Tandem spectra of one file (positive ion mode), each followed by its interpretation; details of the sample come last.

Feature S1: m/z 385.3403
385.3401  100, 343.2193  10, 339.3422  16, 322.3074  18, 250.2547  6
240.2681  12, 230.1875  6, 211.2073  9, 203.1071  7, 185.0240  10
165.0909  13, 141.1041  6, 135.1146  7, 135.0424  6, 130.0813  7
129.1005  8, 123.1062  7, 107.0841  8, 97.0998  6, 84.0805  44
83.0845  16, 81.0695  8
The ion is C22H45N2O3+. This scan alone may not settle the call. Retention 5.8 min.

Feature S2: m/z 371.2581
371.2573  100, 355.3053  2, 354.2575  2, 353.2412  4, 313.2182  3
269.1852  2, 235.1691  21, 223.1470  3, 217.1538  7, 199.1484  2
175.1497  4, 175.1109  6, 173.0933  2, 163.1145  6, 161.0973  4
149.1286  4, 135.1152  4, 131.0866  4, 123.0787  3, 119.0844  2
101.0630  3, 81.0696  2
The ion is C24H35O3+. Retention 5.8 min.

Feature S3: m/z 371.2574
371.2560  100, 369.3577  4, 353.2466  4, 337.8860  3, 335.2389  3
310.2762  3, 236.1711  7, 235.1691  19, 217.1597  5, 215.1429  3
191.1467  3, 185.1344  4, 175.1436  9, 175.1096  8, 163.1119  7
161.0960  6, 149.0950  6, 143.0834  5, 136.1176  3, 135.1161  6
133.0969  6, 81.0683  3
The ion is C24H35O3+. Retention 5.8 min.

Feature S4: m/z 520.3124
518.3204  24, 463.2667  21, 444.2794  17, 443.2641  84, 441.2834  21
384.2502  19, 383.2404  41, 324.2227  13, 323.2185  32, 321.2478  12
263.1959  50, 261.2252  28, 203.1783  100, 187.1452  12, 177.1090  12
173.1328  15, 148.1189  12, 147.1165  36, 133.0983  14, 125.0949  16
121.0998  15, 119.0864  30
The ion is C25H46NO10+. This scan alone may not settle the call. Retention 5.8 min.
Peak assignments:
- 121.0998 C9H13+
- 125.0949 C8H13O+
- 147.1165 C11H15+
- 203.1783 C15H23+
- 323.2185 C19H31O4+ loss of C6H15NO6
- 383.2404 C21H35O6+ loss of C4H11NO4
- 384.2502 C24H34NO3+ loss of CH12O7
- 441.2834 C24H41O7+ loss of CH5NO3
- 443.2641 C23H39O8+ loss of C2H7NO2
- 444.2794 C19H42NO10+ loss of C6H4

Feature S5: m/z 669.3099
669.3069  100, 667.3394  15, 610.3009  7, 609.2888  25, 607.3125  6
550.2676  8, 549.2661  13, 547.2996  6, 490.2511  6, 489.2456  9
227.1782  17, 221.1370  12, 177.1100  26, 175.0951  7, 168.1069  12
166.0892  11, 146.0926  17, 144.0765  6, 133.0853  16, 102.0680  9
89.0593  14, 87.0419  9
Ion formula probably C31H50NaO14+. This scan alone may not settle the call. Retention 5.7 min.
Peak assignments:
- 89.0593 C4H9O2+
- 175.0951 C8H15O4+
- 227.1782 C17H23+
- 489.2456 C25H38NaO8+ loss of C6H12O6
- 490.2511 C25H39NaO8+•
- 669.3069 C31H50NaO14+ (precursor)

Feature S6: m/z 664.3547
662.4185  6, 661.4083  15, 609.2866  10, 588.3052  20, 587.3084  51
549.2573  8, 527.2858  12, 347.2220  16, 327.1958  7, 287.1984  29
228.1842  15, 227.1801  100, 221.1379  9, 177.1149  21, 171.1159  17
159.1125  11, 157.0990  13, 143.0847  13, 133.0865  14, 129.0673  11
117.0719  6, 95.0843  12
Ion formula probably C31H54NO14+. Another ion of the same compound would help confirm this. Retention 5.7 min.

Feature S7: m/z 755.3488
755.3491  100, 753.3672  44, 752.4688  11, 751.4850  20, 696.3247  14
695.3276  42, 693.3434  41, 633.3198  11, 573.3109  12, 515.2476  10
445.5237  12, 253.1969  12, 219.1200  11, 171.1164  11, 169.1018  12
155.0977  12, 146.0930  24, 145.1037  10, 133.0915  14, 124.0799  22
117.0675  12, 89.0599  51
Losses from the precursor: C2H4O2 to 695.3276. Small ions: 171.1164 C13H15+, 89.0599 C4H9O2+. Retention 5.7 min.

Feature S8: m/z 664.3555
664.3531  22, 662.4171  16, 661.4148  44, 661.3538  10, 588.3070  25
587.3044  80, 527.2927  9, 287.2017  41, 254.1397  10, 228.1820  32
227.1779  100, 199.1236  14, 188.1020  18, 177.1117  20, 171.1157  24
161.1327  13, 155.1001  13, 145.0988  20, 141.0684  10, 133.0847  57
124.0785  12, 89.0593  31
Ion formula probably C31H54NO14+. This scan alone may not settle the call. Retention 5.8 min.
Peak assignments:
- 89.0593 C4H9O2+
- 141.0684 C11H9+
- 161.1327 C12H17+
- 171.1157 C13H15+
- 227.1779 C17H23+
- 587.3044 C29H47O12+ loss of C2H7NO2
- 664.3531 C31H54NO14+ (precursor)

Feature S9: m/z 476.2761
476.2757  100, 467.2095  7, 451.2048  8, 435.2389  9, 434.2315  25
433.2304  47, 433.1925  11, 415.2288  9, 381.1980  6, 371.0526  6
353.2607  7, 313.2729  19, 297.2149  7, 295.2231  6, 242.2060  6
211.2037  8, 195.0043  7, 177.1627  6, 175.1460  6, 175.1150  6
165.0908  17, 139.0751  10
Tentatively the lipid LPE 16:0 (C21H44NO7P, [M+Na]+). Retention 5.8 min.

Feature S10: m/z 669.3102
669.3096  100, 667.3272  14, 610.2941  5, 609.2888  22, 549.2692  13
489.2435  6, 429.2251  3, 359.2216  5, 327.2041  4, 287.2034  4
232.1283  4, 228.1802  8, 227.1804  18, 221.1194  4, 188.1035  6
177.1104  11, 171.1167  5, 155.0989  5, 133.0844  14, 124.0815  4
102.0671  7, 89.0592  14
Ion formula probably C31H50NaO14+. This scan alone may not settle the call. Retention 5.7 min.
Peak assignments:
- 89.0592 C4H9O2+
- 171.1167 C13H15+
- 359.2216 C22H31O4+
- 429.2251 C23H34NaO6+
- 489.2435 C25H38NaO8+ loss of C6H12O6
- 549.2692 C29H41O10+ loss of C2H9NaO4
- 669.3096 C31H50NaO14+ (precursor)

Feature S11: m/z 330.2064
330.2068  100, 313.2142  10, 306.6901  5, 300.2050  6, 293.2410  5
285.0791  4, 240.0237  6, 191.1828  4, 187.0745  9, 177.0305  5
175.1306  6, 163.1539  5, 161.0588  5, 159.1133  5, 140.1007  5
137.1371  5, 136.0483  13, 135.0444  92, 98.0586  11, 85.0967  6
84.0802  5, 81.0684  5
C20H28NO3+; most likely C20H27NO3 as [M+H]+. No structure assigned. Retention 5.8 min.

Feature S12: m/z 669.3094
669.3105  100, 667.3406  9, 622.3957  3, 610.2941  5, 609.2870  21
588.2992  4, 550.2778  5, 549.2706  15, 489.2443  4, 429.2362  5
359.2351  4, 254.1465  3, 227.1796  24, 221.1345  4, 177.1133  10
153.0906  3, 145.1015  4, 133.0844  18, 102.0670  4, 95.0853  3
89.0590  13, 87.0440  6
Ion formula probably C31H50NaO14+. This scan alone may not settle the call. Retention 5.8 min.
Peak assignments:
- 87.0440 C4H7O2+
- 89.0590 C4H9O2+
- 95.0853 C7H11+
- 153.0906 C9H13O2+
- 227.1796 C17H23+
- 359.2351 C26H31O+
- 489.2443 C25H38NaO8+ loss of C6H12O6
- 550.2778 C29H42O10+•
- 669.3105 C31H50NaO14+ (precursor)

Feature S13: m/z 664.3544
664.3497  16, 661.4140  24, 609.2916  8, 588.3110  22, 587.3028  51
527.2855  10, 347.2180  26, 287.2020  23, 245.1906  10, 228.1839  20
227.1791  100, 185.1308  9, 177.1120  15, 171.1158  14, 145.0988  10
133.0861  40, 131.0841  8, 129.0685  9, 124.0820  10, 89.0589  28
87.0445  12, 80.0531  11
Ion formula probably C31H54NO14+. This scan alone may not settle the call. Retention 5.8 min.
Peak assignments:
- 87.0445 C4H7O2+
- 89.0589 C4H9O2+
- 129.0685 C10H9+
- 171.1158 C13H15+
- 185.1308 C14H17+
- 227.1791 C17H23+
- 347.2180 C21H31O4+
- 587.3028 C29H47O12+ loss of C2H7NO2
- 588.3110 C29H48O12+•
- 664.3497 C31H54NO14+ (precursor)

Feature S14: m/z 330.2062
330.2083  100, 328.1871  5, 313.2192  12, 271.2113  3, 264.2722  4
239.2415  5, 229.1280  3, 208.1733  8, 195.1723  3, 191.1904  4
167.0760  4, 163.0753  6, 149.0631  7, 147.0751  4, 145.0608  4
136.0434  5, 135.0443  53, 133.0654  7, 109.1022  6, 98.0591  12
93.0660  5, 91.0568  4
Unassigned. Retention 5.7 min.

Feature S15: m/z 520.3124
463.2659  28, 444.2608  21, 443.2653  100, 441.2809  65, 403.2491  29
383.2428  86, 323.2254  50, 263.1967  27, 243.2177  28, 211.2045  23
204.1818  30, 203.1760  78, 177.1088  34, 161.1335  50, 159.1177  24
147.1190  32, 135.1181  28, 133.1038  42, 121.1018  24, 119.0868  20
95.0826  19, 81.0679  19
The ion is C25H46NO10+. This scan alone may not settle the call. Retention 5.8 min.

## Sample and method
Organism or sample type: Homo sapiens
Instrument: maXis impact HD
Method: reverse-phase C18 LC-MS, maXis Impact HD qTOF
Material: stool (fecal swab)
Extract: 90% ethanol-water
Project: American Gut Phase 1 - Metabolomics
Keywords: human, stool, fecal, metabolome
